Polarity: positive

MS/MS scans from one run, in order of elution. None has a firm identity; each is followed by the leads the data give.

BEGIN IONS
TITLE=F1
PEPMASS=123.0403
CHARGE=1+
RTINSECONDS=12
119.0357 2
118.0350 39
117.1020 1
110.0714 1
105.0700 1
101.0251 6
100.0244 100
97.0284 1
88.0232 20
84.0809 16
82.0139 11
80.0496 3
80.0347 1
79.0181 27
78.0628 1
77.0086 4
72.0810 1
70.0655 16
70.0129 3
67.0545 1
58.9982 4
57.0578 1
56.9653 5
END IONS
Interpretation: Likely magnesium adduct ion: MgC4H7N2O+.

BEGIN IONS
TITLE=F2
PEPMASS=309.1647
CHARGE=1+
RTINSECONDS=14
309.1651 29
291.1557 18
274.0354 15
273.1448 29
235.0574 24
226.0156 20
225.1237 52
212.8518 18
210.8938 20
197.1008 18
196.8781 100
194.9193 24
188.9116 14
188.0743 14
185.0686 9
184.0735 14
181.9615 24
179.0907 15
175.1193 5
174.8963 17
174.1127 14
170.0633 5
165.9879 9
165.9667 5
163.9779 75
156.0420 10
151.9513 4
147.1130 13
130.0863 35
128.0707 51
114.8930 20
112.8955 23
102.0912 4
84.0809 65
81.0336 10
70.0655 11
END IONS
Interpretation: Best ion formula, uncertain: C12H25N2O7+. Much of the strong signal is not assigned to this ion.

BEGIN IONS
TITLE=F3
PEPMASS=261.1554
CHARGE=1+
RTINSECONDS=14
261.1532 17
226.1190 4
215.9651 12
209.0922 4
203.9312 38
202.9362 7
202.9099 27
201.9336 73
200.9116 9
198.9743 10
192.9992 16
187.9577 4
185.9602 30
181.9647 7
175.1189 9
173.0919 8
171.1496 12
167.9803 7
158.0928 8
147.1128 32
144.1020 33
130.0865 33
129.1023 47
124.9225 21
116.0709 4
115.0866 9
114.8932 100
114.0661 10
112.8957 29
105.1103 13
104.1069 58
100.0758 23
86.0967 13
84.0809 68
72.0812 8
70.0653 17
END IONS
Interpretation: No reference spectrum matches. No confident formula. By mass alone: 173.0919 C7H13N2O3+, 158.0928 C6H12N3O2+, 147.1128 C6H15N2O2+, 144.1020 C7H14NO2+, 130.0865 C6H12NO2+, 129.1023 C6H13N2O+, 115.0866 C5H11N2O+, 114.0661 C4H8N3O+, 104.1069 C5H14NO+, 100.0758 C5H10NO+, 86.0967 C5H12N+, 84.0809 C5H10N+, 72.0812 C4H10N+, 70.0653 C4H8N+.
